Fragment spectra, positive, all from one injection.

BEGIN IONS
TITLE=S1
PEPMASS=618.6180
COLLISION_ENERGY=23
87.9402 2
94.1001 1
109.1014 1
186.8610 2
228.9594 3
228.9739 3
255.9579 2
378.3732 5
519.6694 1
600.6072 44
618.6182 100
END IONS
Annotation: Ion formula probably C41H80NO2+. Estimated probability 0.73. RT = 10.4 min.
Peak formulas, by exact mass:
  618.6182 precursor
  600.6072 C41H78NO+ (loss of H2O)
  378.3732 C25H48NO+
Ranked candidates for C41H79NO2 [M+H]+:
  CCCCCC=CCC=CCCCCCCCC1OC(CCN(C)C)OC1CCCCCCCCCCCCCCCCC (11%)
  CCCCCC=CCCCC(CCCC=CCCCCC)C(CC(CCCC)CCCCCC)C(CCCN(C)C)C(=O)O (4%)
  not listed (85%)

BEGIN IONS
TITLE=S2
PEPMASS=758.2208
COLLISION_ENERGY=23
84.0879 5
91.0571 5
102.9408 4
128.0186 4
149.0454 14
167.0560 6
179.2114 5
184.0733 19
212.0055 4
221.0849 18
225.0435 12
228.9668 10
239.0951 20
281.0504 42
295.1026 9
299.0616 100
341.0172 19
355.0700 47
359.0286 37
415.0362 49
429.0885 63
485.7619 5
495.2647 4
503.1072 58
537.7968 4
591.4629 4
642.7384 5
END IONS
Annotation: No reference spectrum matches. No formula scored well. RT = 12.9 min

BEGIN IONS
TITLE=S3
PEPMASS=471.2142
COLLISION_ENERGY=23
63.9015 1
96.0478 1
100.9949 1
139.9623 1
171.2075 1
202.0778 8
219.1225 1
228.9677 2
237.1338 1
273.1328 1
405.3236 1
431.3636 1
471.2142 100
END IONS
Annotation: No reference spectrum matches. Formula candidates: C23H36O8P+ 0.47. RT = 17.5 min

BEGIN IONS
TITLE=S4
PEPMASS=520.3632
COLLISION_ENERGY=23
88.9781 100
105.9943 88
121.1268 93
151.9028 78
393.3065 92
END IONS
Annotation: Ion formula probably C30H50NO6+. Much of the strong signal is not assigned to this ion. The spectrum may be mixed. RT = 27.8 min

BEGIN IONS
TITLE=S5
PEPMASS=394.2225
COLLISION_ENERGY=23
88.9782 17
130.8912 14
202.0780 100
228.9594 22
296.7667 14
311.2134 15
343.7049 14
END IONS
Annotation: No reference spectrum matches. Formula candidates: C21H32NO6+ 0.15. RT = 22.9 min

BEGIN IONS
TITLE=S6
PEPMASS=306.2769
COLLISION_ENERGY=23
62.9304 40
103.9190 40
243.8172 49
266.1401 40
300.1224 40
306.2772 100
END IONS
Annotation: Ion formula probably C18H37NNaO+. This ion alone may not settle the call. Much of the strong signal is not assigned to this ion. RT = 28.0 min

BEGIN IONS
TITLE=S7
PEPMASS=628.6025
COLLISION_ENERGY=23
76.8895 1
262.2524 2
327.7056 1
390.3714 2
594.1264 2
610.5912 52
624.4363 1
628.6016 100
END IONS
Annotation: Ion formula probably C42H78NO2+. Estimated probability 0.88. RT = 9.8 min.
Peak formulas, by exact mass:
  628.6016 precursor
  610.5912 C42H76NO+ (loss of H2O)
  262.2524 C18H32N+
Ranked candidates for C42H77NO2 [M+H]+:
  CCCCCC=CCC=CCCCCCCCC1(CCCCCCCC=CCC=CCCCCC)OCC(CCN(C)C)CO1 (20%)
  CCCCCCC=CCC=CCCCCC1(CCCCCCCCC=CCC=CCCCCCCC)OCC(CCN(C)C)O1 (6%)
  CCCCCC=CCC=CCCCCCCCCC1(CCCCCCCCC=CCC=CCCCCC)OCC(C(N)CC)O1 (3%)
  CCCCCC=CCC=CCCCCCCCCC1(CCCCCCCCC=CCC=CCCCCC)OCC(CCNC)O1 (3%)
  not listed (68%)

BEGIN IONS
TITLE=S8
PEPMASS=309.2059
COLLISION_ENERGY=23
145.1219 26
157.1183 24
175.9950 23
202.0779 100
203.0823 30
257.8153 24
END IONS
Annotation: Ion formula probably C18H29O4+. Much of the strong signal is not assigned to this ion. RT = 29.2 min

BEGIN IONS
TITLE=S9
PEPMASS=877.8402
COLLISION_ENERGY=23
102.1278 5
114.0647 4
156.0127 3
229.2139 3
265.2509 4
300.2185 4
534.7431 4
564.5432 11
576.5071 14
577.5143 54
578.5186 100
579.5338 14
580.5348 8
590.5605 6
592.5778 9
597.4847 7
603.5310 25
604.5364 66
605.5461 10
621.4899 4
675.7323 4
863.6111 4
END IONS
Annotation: Ion formula probably C56H110NO5+. What was isolated is the M+1 isotope of that ion. RT = 13.1 min

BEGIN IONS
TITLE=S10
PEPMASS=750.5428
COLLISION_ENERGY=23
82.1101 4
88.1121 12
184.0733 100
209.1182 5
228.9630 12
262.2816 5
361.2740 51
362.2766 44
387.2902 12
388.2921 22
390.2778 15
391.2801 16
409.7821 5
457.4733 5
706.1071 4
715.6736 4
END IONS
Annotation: Ion formula C43H77NO7P+; adduct and structure open. A better scan would help confirm this. Estimated probability 0.97. RT = 10.1 min.
Peak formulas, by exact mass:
  390.2778 C20H41NO4P+
  387.2902 C25H39O3+
  361.2740 C23H37O3+
  209.1182 C12H17O3+
  184.0733 C5H15NO4P+
  88.1121 C5H14N+

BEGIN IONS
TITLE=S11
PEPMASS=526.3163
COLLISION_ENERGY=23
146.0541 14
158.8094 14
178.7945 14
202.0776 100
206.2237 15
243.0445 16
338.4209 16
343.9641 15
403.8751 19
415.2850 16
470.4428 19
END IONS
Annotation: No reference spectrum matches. Formula candidates: C31H44NO6+ 0.12. RT = 25.0 min

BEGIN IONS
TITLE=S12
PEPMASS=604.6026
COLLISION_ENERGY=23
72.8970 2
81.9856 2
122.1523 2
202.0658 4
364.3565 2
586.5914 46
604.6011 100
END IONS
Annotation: Ion formula probably C40H78NO2+. Estimated probability 0.86. RT = 10.2 min.
Peak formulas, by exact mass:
  604.6011 precursor
  586.5914 C40H76NO+ (loss of H2O)
  364.3565 C24H46NO+

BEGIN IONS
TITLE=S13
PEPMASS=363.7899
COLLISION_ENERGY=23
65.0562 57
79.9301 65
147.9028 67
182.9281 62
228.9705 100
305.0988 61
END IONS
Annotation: Likely inorganic or metal-containing ion. Estimated probability 0.65. RT = 27.9 min

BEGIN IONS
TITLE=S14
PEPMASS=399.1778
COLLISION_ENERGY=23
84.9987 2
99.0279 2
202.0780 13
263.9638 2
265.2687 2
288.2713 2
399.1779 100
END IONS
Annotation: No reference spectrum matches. Formula candidates: C16H32O9P+ 0.09. RT = 24.5 min

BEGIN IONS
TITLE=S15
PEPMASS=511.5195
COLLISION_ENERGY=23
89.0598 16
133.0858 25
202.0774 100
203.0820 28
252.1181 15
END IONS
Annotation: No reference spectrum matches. No formula scored well. RT = 26.9 min

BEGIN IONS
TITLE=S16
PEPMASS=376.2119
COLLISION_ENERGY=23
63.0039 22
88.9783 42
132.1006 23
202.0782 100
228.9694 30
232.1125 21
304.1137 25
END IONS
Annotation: Ion formula probably C21H30NO5+. This ion alone may not settle the call. Much of the strong signal is not assigned to this ion. RT = 30.0 min

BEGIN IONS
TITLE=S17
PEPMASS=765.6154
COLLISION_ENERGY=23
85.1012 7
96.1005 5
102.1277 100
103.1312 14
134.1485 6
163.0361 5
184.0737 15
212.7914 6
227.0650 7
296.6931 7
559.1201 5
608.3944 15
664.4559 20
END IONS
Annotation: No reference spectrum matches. No formula scored well. The spectrum may be mixed. RT = 18.5 min

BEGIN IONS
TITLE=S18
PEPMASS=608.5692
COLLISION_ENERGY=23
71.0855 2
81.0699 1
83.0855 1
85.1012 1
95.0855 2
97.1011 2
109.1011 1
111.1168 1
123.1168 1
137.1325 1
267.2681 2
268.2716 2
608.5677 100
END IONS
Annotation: Ion formula probably C39H75O4+. RT = 9.4 min

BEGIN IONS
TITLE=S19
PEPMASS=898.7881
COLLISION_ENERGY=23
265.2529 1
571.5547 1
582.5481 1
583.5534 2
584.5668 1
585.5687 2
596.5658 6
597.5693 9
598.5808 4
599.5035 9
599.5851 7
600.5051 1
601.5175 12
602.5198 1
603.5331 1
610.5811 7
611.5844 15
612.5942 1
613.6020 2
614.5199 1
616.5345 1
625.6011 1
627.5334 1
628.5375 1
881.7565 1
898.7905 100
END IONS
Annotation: Ion formula C57H104NO6+; adduct and structure open. A better scan would help confirm this. Estimated probability 0.97. The spectrum may be mixed. RT = 12.8 min.
Peak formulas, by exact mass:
  898.7905 precursor
  612.5942 C38H78NO4+
  603.5331 C39H71O4+
  601.5175 C39H69O4+
  599.5035 C39H67O4+
  265.2529 C18H33O+

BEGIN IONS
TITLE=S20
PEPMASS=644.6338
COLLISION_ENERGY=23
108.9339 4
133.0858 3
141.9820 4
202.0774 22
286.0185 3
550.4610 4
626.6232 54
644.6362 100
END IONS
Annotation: Ion formula probably C43H82NO2+. Estimated probability 0.52. RT = 10.5 min.
Peak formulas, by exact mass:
  644.6362 precursor
  626.6232 C43H80NO+ (loss of H2O)

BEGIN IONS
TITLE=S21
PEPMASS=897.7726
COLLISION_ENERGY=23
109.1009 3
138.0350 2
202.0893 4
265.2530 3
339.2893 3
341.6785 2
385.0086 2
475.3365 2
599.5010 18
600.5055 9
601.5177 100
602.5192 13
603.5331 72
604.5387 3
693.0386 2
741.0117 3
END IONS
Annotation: Ion formula probably C57H102NO6+. RT = 16.4 min

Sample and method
Species: Homo sapiens
Acquired on: Thermo Orbitrap Exploris 240
Sample: treatment: HCMV infection (TB40/E-GFP); material: cultured fibroblast cells; time: 72 hours post infection; strain: HFF-hTERT fibroblasts; sample source: Primary human fibroblast cells (HFF)
Project: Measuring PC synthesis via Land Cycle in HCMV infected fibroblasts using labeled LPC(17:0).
